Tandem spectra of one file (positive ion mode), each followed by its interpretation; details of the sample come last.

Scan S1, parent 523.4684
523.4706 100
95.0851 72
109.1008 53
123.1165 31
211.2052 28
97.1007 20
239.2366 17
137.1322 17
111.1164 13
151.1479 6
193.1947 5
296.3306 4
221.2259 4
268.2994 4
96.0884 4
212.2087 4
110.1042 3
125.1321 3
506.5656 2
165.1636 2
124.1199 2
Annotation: Main product ions: 239.2366 C16H31O+, 211.2052 C14H27O+, 123.1165 C9H15+, 109.1008 C8H13+, 97.1007 C7H13+, 95.0851 C7H11+. Tentative composition C33H63O4+. Retention time: 4228 s.

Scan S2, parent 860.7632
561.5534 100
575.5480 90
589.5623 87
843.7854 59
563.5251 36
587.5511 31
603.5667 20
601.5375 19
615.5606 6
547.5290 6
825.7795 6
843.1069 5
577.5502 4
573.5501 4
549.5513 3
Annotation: Peaks explained: 603.5667 C40H75O3+, 601.5375 C36H73O6+. Tentative composition C54H102NO6+. Retention time: 4215 s.

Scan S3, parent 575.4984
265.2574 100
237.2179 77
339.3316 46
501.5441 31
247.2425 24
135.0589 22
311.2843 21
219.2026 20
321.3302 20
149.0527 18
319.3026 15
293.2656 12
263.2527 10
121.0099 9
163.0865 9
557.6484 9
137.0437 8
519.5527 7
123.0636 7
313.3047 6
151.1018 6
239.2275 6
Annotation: Tentative composition C37H67O4+. A better scan would help confirm this. Some main peaks are unassigned, so the spectrum may be mixed. Retention time: 4236 s.

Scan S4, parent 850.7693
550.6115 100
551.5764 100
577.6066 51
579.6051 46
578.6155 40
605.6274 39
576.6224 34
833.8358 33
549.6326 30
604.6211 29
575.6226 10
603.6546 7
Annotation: Tentative composition C53H102NO6+. What was isolated is the M+2 isotope of that ion. Retention time: 4230 s.

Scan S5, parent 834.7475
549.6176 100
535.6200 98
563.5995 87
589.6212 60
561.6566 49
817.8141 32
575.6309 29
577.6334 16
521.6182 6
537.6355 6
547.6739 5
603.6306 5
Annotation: Tentative composition C52H100NO6+. A better scan would help confirm this. Retention time: 4208 s.

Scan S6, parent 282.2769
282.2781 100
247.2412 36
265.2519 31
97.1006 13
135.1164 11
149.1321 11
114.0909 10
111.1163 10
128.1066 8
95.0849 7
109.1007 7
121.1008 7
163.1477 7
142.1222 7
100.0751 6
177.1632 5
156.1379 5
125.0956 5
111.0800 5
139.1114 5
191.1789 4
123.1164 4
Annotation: Fragment formulas: 265.2519 C18H33O+, 247.2412 C18H31+, 135.1164 C10H15+, 97.1006 C7H13+. A weak lead: FA 18:1 amide, C18H35NO, [M+H]+. Retention time: 4194 s.

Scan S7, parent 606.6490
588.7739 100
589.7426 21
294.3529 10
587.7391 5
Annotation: Likely inorganic or metal-containing ion. A better scan would help confirm this. Retention time: 4201 s.

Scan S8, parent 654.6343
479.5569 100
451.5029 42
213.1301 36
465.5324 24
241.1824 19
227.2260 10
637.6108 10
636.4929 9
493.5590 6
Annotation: Tentative composition C41H84NO4+. Retention time: 4194 s.

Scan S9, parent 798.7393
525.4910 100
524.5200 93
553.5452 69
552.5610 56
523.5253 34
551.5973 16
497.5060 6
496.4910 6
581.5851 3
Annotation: Tentative composition C49H98NO6+. What was isolated is the M+2 isotope of that ion. Retention time: 4231 s.

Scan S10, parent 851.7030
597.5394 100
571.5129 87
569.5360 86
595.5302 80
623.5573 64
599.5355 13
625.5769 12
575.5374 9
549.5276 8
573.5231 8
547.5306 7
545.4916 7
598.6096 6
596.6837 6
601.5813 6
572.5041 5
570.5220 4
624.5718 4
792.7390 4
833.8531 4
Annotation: Tentative composition C53H96NaO6+. A better scan would help confirm this. Retention time: 4198 s.

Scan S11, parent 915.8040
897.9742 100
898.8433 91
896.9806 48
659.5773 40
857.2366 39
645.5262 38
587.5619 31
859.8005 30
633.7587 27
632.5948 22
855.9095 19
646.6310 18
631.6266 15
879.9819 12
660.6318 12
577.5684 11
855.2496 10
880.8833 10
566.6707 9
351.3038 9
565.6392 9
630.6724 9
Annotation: Tentative composition C57H107N2O6+. Another ion of the same compound would help confirm this. Retention time: 4239 s.

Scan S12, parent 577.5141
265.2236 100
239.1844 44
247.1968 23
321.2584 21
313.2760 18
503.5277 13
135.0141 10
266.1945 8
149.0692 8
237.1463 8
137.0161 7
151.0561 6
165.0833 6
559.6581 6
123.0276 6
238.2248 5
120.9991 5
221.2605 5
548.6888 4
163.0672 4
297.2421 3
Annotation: Tentative composition C37H69O4+. A better scan would help confirm this. Retention time: 4230 s.

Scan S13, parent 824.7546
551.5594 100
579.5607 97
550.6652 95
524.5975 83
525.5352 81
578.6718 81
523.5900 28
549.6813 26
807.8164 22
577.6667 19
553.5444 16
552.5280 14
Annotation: Tentative composition C51H100NO6+. What was isolated is the M+2 isotope of that ion. Retention time: 4224 s.

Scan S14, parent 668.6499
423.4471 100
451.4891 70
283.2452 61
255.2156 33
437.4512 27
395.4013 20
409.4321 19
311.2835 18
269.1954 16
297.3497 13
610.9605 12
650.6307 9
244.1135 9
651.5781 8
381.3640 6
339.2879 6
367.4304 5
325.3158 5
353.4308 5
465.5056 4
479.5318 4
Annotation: Peaks explained: 339.2879 C21H39O3+, 297.3497 C21H45+. Tentative composition C42H86NO4+. Retention time: 4211 s.

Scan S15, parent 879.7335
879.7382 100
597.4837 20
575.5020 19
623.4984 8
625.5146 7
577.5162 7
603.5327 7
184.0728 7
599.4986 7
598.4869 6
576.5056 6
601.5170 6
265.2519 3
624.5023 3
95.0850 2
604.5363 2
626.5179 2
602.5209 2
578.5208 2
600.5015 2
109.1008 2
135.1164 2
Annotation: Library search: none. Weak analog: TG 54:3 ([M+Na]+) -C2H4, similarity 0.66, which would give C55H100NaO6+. No confident formula. Low-mass fragments fit 135.1164 C10H15+, 109.1008 C8H13+, 95.0850 C7H11+. Retention time: 4240 s.

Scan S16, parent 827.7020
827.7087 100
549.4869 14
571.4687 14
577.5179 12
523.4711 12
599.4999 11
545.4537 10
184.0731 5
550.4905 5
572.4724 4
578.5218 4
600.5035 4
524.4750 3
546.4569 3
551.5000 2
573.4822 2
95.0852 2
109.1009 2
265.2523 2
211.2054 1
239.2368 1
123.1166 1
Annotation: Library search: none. No confident formula. Low-mass fragments fit 123.1166 C9H15+, 109.1009 C8H13+, 95.0852 C7H11+. Retention time: 4225 s.

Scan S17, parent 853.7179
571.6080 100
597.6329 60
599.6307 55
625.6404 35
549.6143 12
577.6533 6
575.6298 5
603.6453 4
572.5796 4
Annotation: Composition C53H98NaO6+; not identified further. A better scan would help confirm this. Retention time: 4235 s.

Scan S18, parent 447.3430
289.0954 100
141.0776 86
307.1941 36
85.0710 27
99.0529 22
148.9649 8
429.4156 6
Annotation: Tentative composition C28H47O4+. A better scan would help confirm this. Some main peaks are unassigned, so the spectrum may be mixed. Retention time: 4219 s.

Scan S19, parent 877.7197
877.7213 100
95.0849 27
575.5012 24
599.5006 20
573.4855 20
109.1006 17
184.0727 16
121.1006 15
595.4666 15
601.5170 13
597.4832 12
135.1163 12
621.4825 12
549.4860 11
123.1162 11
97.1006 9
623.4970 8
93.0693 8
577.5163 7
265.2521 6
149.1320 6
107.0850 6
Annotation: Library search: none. No confident formula. Low-mass fragments fit 149.1320 C11H17+, 135.1163 C10H15+, 123.1162 C9H15+, 121.1006 C9H13+, 109.1006 C8H13+, 97.1006 C7H13+, 95.0849 C7H11+, 93.0693 C7H9+. Retention time: 4206 s.

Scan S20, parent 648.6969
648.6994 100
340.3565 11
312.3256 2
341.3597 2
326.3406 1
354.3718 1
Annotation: Peaks explained: 354.3718 C23H48NO+, 340.3565 C22H46NO+, 326.3406 C21H44NO+, 312.3256 C20H42NO+. [M+H]+ of C44H89NO; a weak lead is N-docosyldocosanamide, CCCCCCCCCCCCCCCCCCCCCCNC(=O)CCCCCCCCCCCCCCCCCCCCC or something close to it. Retention time: 4226 s.
Ranked candidates for C44H89NO [M+H]+: N-docosyldocosanamide, CCCCCCCCCCCCCCCCCCCCCCNC(=O)CCCCCCCCCCCCCCCCCCCCC 51% | none of these 49%

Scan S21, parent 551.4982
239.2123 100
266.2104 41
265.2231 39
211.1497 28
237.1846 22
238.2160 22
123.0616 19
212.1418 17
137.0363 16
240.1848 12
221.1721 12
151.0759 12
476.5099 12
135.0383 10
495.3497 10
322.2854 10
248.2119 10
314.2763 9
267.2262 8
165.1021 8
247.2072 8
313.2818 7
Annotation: Composition C35H67O4+; not identified further. A better scan would help confirm this. Retention time: 4233 s.

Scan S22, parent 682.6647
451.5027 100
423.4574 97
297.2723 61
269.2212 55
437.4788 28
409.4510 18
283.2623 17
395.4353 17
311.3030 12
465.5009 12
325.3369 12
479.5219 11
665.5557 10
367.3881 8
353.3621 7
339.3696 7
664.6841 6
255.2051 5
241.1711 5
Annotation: Tentative composition C43H88NO4+. A better scan would help confirm this. Retention time: 4240 s.

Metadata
Organism or sample type: Homo sapiens
Instrument: LTQ Orbitrap Velos
Preparation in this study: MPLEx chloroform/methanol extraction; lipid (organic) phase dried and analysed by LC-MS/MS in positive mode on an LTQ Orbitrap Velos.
Sample: method: lipidomics, positive mode; time: 18 hours; material: Calu-3 2B4 cells; treatment: MERS-CoV expressing RFP infection
Study: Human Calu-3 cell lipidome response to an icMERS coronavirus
